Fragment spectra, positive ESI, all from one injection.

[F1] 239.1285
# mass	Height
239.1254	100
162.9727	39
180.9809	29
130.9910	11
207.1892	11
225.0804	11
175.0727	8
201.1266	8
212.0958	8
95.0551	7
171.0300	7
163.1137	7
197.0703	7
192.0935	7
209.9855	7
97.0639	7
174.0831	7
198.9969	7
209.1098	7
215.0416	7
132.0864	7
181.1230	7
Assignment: Best ion formula, uncertain: C13H19O4+. This scan alone may not settle the call. Some main peaks are unassigned, so the spectrum may be mixed. tR 196 s.

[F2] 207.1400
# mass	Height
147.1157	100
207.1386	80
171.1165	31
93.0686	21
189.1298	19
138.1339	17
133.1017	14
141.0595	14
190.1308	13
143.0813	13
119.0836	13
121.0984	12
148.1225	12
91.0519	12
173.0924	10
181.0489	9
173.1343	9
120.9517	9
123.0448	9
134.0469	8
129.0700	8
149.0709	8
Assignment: Best ion formula, uncertain: C13H19O2+. tR 204 s.
Peak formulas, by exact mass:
- 207.1386 C13H19O2+ (precursor)
- 171.1165 C13H15+ loss of 2 H2O
- 147.1157 C11H15+ loss of C2H4O2
- 133.1017 C10H13+ loss of C3H6O2
- 129.0700 C10H9+ loss of C3H10O2
- 123.0448 C7H7O2+ loss of C6H12
- 119.0836 C9H11+ loss of C4H8O2
- 93.0686 C7H9+

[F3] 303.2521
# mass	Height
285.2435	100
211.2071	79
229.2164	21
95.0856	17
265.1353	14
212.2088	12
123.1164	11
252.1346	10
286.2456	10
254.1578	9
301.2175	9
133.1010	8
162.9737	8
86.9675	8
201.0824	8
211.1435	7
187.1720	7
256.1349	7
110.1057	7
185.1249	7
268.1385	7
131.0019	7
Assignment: A weak lead: MG 14:0, C17H34O4, [M+H]+. tR 307 s.
Peak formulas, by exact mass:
- 285.2435 C17H33O3+ loss of H2O
- 229.2164 C14H29O2+ loss of C3H6O2
- 211.2071 C14H27O+ loss of C3H8O3
- 133.1010 C10H13+
- 123.1164 C9H15+
- 95.0856 C7H11+

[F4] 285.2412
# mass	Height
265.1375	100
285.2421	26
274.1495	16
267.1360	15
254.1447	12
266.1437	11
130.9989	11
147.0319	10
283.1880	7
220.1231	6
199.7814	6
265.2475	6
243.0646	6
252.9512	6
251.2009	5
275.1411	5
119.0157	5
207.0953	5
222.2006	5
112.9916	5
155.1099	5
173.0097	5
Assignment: Best ion formula, uncertain: C17H33O3+. Another ion of the same compound would help confirm this. Some main peaks are unassigned, so the spectrum may be mixed. tR 309 s.

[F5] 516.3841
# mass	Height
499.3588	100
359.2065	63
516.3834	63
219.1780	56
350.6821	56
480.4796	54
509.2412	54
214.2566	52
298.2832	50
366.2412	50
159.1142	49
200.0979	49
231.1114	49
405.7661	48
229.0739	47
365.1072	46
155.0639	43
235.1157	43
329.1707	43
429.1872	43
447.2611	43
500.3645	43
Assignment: Best ion formula, uncertain: C35H50NO2+. The call may need more than this one scan. Some main peaks are unassigned, so the spectrum may be mixed. tR 428 s.

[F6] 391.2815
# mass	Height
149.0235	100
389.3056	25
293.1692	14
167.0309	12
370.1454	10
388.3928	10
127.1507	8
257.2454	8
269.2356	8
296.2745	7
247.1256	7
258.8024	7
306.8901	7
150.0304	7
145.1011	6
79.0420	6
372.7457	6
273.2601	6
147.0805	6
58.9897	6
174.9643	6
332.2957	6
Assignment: C24H39O4+; most likely C24H38O4 as [M+H]+. No structure assigned. tR 599 s.
Peak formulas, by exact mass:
- 273.2601 C20H33+
- 257.2454 C16H33O2+
- 149.0235 C8H5O3+
- 147.0805 C10H11O+
- 145.1011 C11H13+

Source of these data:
Organism or sample type: Cyanobacteria
Acquired on: maXis
Preparation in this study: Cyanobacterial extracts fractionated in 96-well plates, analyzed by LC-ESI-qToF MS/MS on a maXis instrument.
Method: LC-ESI-qToF MS/MS, maXis
Dataset: Cyanobacteria
Accession: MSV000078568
